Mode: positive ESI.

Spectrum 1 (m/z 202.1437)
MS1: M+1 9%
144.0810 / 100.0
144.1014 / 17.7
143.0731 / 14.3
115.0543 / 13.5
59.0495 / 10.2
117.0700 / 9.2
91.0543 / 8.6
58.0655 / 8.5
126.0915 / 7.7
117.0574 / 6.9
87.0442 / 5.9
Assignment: Ion formula probably C10H20NO3+. This spectrum alone may not be enough to confirm it. Some main peaks are unassigned, so the spectrum may be mixed. RT 452 s. CE 53.

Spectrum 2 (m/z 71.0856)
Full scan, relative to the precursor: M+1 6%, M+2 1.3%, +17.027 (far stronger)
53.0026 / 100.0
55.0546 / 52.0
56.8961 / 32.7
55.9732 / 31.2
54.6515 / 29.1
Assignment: Ion formula probably C5H11+. Some main peaks are unassigned, so the spectrum may be mixed. RT 357 s. CE 53.

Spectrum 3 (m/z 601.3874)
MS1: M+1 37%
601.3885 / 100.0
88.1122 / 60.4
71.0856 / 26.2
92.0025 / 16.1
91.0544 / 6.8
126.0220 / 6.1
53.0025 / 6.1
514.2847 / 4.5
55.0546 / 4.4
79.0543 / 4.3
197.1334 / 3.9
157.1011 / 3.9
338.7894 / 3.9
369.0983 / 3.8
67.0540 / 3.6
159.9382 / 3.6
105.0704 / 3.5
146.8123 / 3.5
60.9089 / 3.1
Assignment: Small ions: 157.1011 C12H13+, 105.0704 C8H9+, 91.0544 C7H7+, 88.1122 C5H14N+, 79.0543 C6H7+, 71.0856 C5H11+, 67.0540 C5H7+, 55.0546 C4H7+. RT 361 s. CE 53.

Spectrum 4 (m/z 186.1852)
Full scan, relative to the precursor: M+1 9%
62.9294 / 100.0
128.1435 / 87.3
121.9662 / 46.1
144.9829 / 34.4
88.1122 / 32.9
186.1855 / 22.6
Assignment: Ion formula probably C11H24NO+. Some main peaks are unassigned, so the spectrum may be mixed. RT 227 s. CE 53.

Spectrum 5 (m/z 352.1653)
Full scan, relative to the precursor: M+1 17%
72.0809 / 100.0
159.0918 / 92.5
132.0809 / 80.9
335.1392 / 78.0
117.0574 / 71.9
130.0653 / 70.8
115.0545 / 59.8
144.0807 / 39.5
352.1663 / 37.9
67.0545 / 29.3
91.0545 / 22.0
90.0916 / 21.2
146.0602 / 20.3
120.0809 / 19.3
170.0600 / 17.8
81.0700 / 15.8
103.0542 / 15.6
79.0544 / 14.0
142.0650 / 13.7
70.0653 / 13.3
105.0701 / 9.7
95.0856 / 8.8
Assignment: Likely Trp-Phe, NC(Cc1c[nH]c2ccccc12)C(=O)NC(Cc1ccccc1)C(=O)O or a close isomer (C20H21N3O3, [M+H]+). Class: Carboxylic acids and derivatives. RT 472 s. CE 53.
Annotated peaks: 352.1663 = precursor; 335.1392 = C20H19N2O3+ (loss of NH3); 170.0600 = C11H8NO+ (loss of C9H14N2O2); 159.0918 = C10H11N2+ (loss of C10H11NO3); 146.0602 = C9H8NO+; 144.0807 = C10H10N+; 142.0650 = C10H8N+; 132.0809 = C9H10N+; 130.0653 = C9H8N+; 120.0809 = C8H10N+; 117.0574 = C8H7N+•; 115.0545 = C9H7+; 105.0701 = C8H9+; 103.0542 = C8H7+; 95.0856 = C7H11+; 91.0545 = C7H7+; 90.0916 = C4H12NO+; 81.0700 = C6H9+; 79.0544 = C6H7+; 72.0809 = C4H10N+; 70.0653 = C4H8N+; 67.0545 = C5H7+
Chance of each structure for C20H21N3O3 [M+H]+: Trp-Phe, NC(Cc1c[nH]c2ccccc12)C(=O)NC(Cc1ccccc1)C(=O)O, p=0.72; not listed, p=0.28

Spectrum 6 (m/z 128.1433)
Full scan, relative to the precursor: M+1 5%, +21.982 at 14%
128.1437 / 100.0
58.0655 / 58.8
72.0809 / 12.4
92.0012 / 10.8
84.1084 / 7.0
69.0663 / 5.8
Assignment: Ion C8H18N+, likely [M+H]+ of C8H17N; structure open. RT 247 s. CE 53.
Annotated peaks: 128.1437 = precursor; 72.0809 = C4H10N+ (loss of C4H8); 58.0655 = C3H8N+ (loss of C5H10)

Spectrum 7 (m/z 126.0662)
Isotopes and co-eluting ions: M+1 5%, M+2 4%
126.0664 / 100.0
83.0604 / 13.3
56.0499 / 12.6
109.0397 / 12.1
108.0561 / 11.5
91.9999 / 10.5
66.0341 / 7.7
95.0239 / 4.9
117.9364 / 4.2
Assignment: Ion formula probably C5H8N3O+. This spectrum alone may not be enough to confirm it. RT 214 s. CE 53.
Annotated peaks: 126.0664 = precursor; 109.0397 = C5H5N2O+ (loss of NH3); 108.0561 = C5H6N3+ (loss of H2O); 95.0239 = C4H3N2O+ (loss of CH5N); 83.0604 = C4H7N2+ (loss of HNCO); 66.0341 = C4H4N+ (loss of CH4N2O); 56.0499 = C3H6N+ (loss of C2H2N2O)

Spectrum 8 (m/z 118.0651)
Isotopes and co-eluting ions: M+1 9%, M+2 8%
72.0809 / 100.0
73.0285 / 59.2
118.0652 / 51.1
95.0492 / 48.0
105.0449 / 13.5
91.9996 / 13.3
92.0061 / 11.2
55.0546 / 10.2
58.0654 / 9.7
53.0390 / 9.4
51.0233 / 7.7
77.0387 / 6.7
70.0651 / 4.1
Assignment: Ion formula probably C8H8N+. This spectrum alone may not be enough to confirm it. Some main peaks are unassigned, so the spectrum may be mixed. RT 387 s. CE 53.

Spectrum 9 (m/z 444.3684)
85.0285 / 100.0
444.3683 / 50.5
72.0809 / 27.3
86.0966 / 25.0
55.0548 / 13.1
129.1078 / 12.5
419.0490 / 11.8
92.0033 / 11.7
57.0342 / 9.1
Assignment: Tentatively the lipid CAR 18:0;O (C25H49NO5, [M+H]+). The spectrum may be mixed. RT 413 s. CE 53.
Annotated peaks: 444.3683 = precursor; 86.0966 = C5H12N+; 85.0285 = C4H5O2+; 72.0809 = C4H10N+; 57.0342 = C3H5O+; 55.0548 = C4H7+

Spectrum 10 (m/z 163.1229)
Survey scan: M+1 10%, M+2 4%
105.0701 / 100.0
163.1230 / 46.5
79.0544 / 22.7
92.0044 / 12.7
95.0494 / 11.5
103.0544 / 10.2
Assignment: Ion C10H15N2+, likely [M+H]+ of C10H14N2; structure open. Class: Benzene and substituted derivatives. RT 266 s. CE 53.
Annotated peaks: 163.1230 = precursor; 105.0701 = C8H9+ (loss of C2H6N2); 103.0544 = C8H7+ (loss of C2H8N2); 79.0544 = C6H7+ (loss of C4H8N2)

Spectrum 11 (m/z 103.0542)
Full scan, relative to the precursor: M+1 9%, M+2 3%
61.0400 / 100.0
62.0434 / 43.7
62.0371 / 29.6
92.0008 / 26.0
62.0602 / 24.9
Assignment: Ion formula C8H7+; adduct and structure open. Possibly formed in the source. Some main peaks are unassigned, so the spectrum may be mixed. RT 390 s. CE 53.

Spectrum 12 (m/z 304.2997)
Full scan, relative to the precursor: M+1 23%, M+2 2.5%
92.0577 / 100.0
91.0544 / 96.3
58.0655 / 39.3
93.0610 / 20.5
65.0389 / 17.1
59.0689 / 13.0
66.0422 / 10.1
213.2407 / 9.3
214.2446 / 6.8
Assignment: Ion formula C21H38N+; adduct and structure open. Class: Benzene and substituted derivatives. RT 187 s. CE 53.
Annotated peaks: 91.0544 = C7H7+; 65.0389 = C5H5+; 58.0655 = C3H8N+

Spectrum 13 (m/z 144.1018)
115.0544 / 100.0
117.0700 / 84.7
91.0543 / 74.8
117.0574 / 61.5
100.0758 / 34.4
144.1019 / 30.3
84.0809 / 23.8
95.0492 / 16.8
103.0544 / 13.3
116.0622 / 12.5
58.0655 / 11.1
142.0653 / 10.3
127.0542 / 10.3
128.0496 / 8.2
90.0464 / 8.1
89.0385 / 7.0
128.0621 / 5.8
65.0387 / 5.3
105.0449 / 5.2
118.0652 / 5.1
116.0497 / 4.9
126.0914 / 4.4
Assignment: Ion formula C7H14NO2+; adduct and structure open. The spectrum may be mixed. RT 456 s. CE 53.

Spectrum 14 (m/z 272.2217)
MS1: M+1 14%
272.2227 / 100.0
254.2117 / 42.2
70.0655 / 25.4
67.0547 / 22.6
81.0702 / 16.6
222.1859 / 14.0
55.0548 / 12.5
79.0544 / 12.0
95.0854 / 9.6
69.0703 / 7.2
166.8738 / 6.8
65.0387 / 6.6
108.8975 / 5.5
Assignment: [M+H]+ of C15H29NO3; best candidate, uncertain: COC(=O)CCCCCCCC1CCC(O)C(C)N1. RT 247 s. CE 53.
Annotated peaks: 272.2227 = precursor; 254.2117 = C15H28NO2+ (loss of H2O); 222.1859 = C14H24NO+ (loss of CH6O2); 95.0854 = C7H11+ (loss of C8H19NO3); 81.0702 = C6H9+ (loss of C9H21NO3); 79.0544 = C6H7+ (loss of C9H23NO3); 70.0655 = C4H8N+; 69.0703 = C5H9+; 67.0547 = C5H7+; 65.0387 = C5H5+; 55.0548 = C4H7+
Chance of each structure for C15H29NO3 [M+H]+: COC(=O)CCCCCCCC1CCC(O)C(C)N1, p=0.65; not listed, p=0.35

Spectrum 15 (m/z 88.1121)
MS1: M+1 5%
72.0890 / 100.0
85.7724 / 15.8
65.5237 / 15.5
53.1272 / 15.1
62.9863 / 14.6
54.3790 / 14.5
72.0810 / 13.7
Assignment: Ion formula probably C5H14N+. Some main peaks are unassigned, so the spectrum may be mixed. RT 377 s. CE 53.

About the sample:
Sample origin: Mus musculus
MS platform: Thermo Q Exactive Orbitrap
Dose: 3 µg per mouse
Time: 4 h after injection
Treatment: intracerebroventricular leptin
Material: duodenum intestinal content
This injection: sample source: Intestinal content; treatment group: Leptin
Dataset: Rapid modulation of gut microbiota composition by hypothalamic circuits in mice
